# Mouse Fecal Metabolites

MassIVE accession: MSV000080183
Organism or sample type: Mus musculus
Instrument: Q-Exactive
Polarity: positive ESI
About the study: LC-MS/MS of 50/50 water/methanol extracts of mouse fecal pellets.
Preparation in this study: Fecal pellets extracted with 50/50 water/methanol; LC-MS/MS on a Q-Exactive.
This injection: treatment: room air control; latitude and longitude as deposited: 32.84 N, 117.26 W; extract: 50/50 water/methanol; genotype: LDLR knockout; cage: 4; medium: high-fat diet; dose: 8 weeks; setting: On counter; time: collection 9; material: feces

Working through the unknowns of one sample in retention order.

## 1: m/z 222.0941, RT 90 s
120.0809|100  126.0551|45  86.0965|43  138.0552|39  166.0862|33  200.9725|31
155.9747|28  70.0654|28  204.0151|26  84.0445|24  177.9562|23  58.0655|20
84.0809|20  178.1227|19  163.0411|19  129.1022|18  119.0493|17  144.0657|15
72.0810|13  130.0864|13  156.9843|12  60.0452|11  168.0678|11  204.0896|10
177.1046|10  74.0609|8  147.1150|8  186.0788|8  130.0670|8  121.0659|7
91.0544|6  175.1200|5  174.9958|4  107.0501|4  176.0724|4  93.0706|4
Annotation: By mass alone: 121.0659 C8H9O+, 120.0809 C8H10N+, 91.0544 C7H7+, 84.0809 C5H10N+, 84.0445 C4H6NO+, 72.0810 C4H10N+, 70.0654 C4H8N+, 60.0452 C2H6NO+, 58.0655 C3H8N+. Commonly read as 120.0809 (phenylalanine immonium), 84.0809 (lysine or pipecolate immonium), 84.0445 (glutamate or glutamine fragment), though other structures fit.

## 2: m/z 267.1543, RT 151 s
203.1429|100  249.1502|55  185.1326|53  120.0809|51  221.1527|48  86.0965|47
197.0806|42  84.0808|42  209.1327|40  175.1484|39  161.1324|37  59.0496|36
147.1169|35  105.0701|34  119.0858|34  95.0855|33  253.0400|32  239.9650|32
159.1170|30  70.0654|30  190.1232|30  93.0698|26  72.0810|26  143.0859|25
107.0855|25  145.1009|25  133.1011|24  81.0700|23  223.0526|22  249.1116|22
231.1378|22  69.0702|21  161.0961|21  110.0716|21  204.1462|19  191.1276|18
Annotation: By mass alone: 161.1324 C12H17+, 159.1170 C12H15+, 147.1169 C11H15+, 145.1009 C11H13+, 133.1011 C10H13+, 120.0809 C8H10N+, 119.0858 C9H11+, 107.0855 C8H11+, 105.0701 C8H9+, 95.0855 C7H11+, 93.0698 C7H9+, 86.0965 C5H12N+, 84.0808 C5H10N+, 81.0700 C6H9+, 72.0810 C4H10N+, 70.0654 C4H8N+, 69.0702 C5H9+, 59.0496 C3H7O+. Commonly read as 120.0809 (phenylalanine immonium), 86.0965 (leucine or isoleucine immonium), 84.0808 (lysine or pipecolate immonium), though other structures fit.

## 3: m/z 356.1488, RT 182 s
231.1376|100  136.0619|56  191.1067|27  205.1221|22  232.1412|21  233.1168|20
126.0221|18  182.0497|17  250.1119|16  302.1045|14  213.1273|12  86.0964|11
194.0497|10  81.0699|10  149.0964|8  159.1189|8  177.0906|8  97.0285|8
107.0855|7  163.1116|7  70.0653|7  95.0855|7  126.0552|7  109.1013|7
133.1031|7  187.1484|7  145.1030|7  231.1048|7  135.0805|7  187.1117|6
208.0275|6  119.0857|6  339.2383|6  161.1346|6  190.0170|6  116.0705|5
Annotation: By mass alone: 119.0857 C9H11+, 116.0705 C5H10NO2+, 109.1013 C8H13+, 107.0855 C8H11+, 95.0855 C7H11+, 86.0964 C5H12N+, 81.0699 C6H9+, 70.0653 C4H8N+.

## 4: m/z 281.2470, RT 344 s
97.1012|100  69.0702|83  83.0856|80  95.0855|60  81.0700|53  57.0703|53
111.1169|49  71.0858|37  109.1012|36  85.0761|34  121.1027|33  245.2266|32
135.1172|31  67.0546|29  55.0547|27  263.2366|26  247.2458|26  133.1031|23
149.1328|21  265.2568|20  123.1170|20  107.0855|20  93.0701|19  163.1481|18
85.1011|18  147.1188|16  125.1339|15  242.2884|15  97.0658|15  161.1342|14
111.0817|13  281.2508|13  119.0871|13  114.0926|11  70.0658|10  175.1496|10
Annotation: Losses from the precursor: H2O to 263.2366, 2 H2O to 245.2266. By mass alone: 163.1481 C12H19+, 149.1328 C11H17+, 135.1172 C10H15+, 123.1170 C9H15+, 111.1169 C8H15+, 111.0817 C7H11O+, 109.1012 C8H13+, 107.0855 C8H11+, 97.1012 C7H13+, 97.0658 C6H9O+, 95.0855 C7H11+, 93.0701 C7H9+, 85.1011 C6H13+, 83.0856 C6H11+, 81.0700 C6H9+, 71.0858 C5H11+, 70.0658 C4H8N+, 69.0702 C5H9+, 67.0546 C5H7+, 57.0703 C4H9+, 55.0547 C4H7+.
